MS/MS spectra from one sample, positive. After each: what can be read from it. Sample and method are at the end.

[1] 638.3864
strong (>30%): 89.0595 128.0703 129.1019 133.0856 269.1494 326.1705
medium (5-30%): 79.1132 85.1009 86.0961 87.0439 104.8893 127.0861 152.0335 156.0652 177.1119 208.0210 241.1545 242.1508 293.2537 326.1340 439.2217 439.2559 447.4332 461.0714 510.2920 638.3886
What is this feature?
Fragments with one fitting formula: 156.0652 C7H10NO3+, 133.0856 C6H13O3+, 129.1019 C6H13N2O+, 128.0703 C6H10NO2+, 127.0861 C6H11N2O+, 89.0595 C4H9O2+, 87.0439 C4H7O2+, 86.0961 C5H12N+, 85.1009 C6H13+. Often a marker: 133.0856 (polyethylene glycol unit), 89.0595 (polyethylene glycol unit), 86.0961 (leucine or isoleucine immonium); isomers are possible. Ranked ion formulas (unconfirmed): C29H56N3O12+ 0.08. The spectrum may be mixed. Elutes at 1.7 min. Collision energy 35.

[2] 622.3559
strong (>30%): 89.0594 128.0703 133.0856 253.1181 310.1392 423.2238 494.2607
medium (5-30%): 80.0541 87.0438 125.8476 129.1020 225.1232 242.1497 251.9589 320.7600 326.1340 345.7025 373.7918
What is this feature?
Fragments with one fitting formula: 133.0856 C6H13O3+, 129.1020 C6H13N2O+, 128.0703 C6H10NO2+, 89.0594 C4H9O2+, 87.0438 C4H7O2+. Often a marker: 133.0856 (polyethylene glycol unit), 89.0594 (polyethylene glycol unit); isomers are possible. Elutes at 1.7 min. Collision energy 35.

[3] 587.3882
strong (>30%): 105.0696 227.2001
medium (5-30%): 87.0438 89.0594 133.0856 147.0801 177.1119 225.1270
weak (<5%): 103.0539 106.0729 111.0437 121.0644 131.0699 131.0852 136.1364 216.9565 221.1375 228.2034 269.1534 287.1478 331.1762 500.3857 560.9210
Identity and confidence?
Fragments with one fitting formula: 133.0856 C6H13O3+, 105.0696 C8H9+, 89.0594 C4H9O2+, 87.0438 C4H7O2+. Often a marker: 133.0856 (polyethylene glycol unit), 89.0594 (polyethylene glycol unit); isomers are possible. Ranked ion formulas (unconfirmed): C30H55N2O9+ 0.09. The spectrum may be mixed. Elutes at 1.9 min. Collision energy 35.

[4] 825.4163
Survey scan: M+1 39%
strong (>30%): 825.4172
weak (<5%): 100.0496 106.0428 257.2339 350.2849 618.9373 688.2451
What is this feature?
Best ion formula, uncertain: C44H66KO12+. Another ion of the same compound would help confirm this. Elutes at 1.9 min. Collision energy 35.

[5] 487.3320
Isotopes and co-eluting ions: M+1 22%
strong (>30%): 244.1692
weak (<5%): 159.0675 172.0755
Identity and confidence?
Best ion formula, uncertain: C22H48NO10+. What was isolated is the M+1 isotope of that ion. (p = 0.59). Elutes at 2.0 min. Collision energy 35.

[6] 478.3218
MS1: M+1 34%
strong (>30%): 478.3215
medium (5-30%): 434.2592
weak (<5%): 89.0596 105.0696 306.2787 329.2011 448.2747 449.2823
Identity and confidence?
Likely formula C33H39N3 ([M+H]+, ion C33H40N3+). Likely class: Benzene and substituted derivatives. (p = 0.90). Elutes at 2.0 min. Collision energy 35.
Possible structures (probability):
  CCN=C1C=CC(=C(c2ccc(N(CC)CC)cc2)c2ccc(N(CC)CC)cc2)c2ccccc21 as [M+H]+ (46%)
  cascade blue, CCNc1cc(C(=C2C=CC(=[N+](CC)CC)C=C2)c2ccc(N(CC)CC)cc2)cc2ccccc12 as [M]+ (15%)
  CCN(CC)c1ccc(C(c2ccc(N(CC)CC)cc2)c2ccc(N3CC3)c3ccccc23)cc1 as [M+H]+ (5%)
  other (34%)
Peak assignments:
  478.3215 precursor
  449.2823 C31H35N3+•
  448.2747 C31H34N3+ loss of C2H6
  434.2592 C30H32N3+ loss of C3H8
  329.2011 C23H25N2+
  105.0696 C8H9+

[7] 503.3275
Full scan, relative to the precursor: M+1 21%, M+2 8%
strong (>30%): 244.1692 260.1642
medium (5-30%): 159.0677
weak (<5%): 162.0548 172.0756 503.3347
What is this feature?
Ranked ion formulas (unconfirmed): C32H43N2O3+ 0.17. Elutes at 2.0 min. Collision energy 35.

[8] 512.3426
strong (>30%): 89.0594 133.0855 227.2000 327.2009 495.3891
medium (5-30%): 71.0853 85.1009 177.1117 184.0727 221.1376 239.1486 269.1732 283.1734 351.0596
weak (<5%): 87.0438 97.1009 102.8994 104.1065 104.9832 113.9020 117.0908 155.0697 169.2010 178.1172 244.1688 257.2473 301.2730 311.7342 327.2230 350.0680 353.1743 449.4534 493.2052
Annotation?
Fragments with one fitting formula: 133.0855 C6H13O3+, 89.0594 C4H9O2+, 85.1009 C6H13+, 71.0853 C5H11+. Often a marker: 133.0855 (polyethylene glycol unit), 89.0594 (polyethylene glycol unit); isomers are possible. The spectrum may be mixed. Elutes at 2.0 min. Collision energy 35.

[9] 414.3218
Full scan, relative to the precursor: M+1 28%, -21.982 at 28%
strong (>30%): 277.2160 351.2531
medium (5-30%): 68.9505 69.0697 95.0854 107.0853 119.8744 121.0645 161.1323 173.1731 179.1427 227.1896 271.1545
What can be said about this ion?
Best ion formula, uncertain: C23H44NO5+. A better scan would help confirm this. (p = 0.89). Elutes at 2.0 min. Collision energy 35.
Possible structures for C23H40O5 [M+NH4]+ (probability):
  Pimilprost, CCCCC(C)CC(O)C=CC1C(O)CC2CC(CCOCC(=O)OC)CC21 (24%)
  other (76%)
Peak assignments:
  351.2531 C21H35O4+ loss of C2H9NO
  179.1427 C12H19O+
  161.1323 C12H17+
  121.0645 C8H9O+
  107.0853 C8H11+
  95.0854 C7H11+
  69.0697 C5H9+

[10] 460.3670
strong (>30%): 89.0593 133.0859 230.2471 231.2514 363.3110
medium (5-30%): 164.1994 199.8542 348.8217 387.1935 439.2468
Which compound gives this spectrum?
Fragments with one fitting formula: 133.0859 C6H13O3+, 89.0593 C4H9O2+. Often a marker: 133.0859 (polyethylene glycol unit), 89.0593 (polyethylene glycol unit); isomers are possible. Elutes at 2.0 min. Collision energy 35.

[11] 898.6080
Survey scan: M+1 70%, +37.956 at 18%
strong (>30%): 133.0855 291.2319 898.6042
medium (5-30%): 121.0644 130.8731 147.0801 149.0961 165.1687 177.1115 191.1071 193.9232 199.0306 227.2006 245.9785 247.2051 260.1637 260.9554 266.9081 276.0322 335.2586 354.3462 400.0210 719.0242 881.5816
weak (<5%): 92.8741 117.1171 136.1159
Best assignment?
Best ion formula, uncertain: C45H88NO16+. (p = 0.76). Elutes at 2.0 min. Collision energy 35.
Peak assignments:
  898.6042 precursor
  881.5816 C45H85O16+ loss of NH3
  291.2319 C19H31O2+
  260.1637 C16H22NO2+
  247.2051 C17H27O+
  227.2006 C14H27O2+
  191.1071 C12H15O2+
  177.1115 C8H17O4+
  149.0961 C10H13O+
  147.0801 C10H11O+
  133.0855 C6H13O3+
  121.0644 C8H9O+

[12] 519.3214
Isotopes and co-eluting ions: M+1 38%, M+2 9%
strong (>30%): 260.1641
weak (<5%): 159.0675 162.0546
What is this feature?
Best ion formula, uncertain: C32H43N2O4+. (p = 0.77). Elutes at 2.0 min. Collision energy 35.
Peak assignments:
  260.1641 C16H22NO2+

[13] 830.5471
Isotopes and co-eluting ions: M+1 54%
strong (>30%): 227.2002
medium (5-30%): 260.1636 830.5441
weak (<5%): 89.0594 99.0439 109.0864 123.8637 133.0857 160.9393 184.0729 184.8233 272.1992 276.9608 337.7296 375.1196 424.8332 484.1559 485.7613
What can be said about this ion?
Best ion formula, uncertain: C40H80NO16+. (p = 0.65). Elutes at 2.1 min. Collision energy 35.
Peak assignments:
  830.5441 precursor
  260.1636 C16H22NO2+
  227.2002 C14H27O2+

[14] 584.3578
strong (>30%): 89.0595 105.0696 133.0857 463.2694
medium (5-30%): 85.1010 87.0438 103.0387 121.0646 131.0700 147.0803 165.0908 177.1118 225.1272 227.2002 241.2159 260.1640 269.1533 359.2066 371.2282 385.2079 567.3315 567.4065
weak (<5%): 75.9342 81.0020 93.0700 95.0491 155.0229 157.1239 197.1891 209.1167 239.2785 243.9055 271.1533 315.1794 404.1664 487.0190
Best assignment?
Ranked ion formulas (unconfirmed): C34H50NO7+ 0.92. Assuming C34H50NO7+: fragments: 567.3315 C34H47O7+, 463.2694 C26H39O7+, 359.2066 C18H31O7+, 269.1533 C18H21O2+, 260.1640 C16H22NO2+, 241.2159 C15H29O2+, 227.2002 C14H27O2+, 225.1272 C16H17O+, 165.0908 C10H13O2+, 147.0803 C10H11O+, 131.0700 C6H11O3+, 121.0646 C8H9O+, 105.0696 C8H9+, 103.0387 C4H7O3+, 87.0438 C4H7O2+, 85.1010 C6H13+. The spectrum may be mixed. Elutes at 2.1 min. Collision energy 35.

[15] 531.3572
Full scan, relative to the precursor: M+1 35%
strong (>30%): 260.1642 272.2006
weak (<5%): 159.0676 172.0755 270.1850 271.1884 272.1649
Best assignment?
Ranked ion formulas (unconfirmed): C34H47N2O3+ 0.58. The first would be C34H46N2O3 as [M+H]+. Assuming C34H47N2O3+: fragment formulas: 272.2006 C18H26NO+, 260.1642 C16H22NO2+. Elutes at 2.1 min. Collision energy 35.

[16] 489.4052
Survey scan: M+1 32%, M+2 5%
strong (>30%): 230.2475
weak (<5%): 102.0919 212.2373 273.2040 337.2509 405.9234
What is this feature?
Ranked ion formulas (unconfirmed): C30H53N2O3+ 0.80. The first would be C30H52N2O3 as [M+H]+. Elutes at 2.1 min. Collision energy 35.

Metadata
Source: Homo sapiens
Mass spectrometer: Obitrap ID-X Tribrid
Sample: method: reversed-phase C18, positive ESI, lipidomics; material: tibial bone; clinical group: deceased body donor; decomposition stage: Fresh; time: 2-10 days (fresh, pre-placement)
Data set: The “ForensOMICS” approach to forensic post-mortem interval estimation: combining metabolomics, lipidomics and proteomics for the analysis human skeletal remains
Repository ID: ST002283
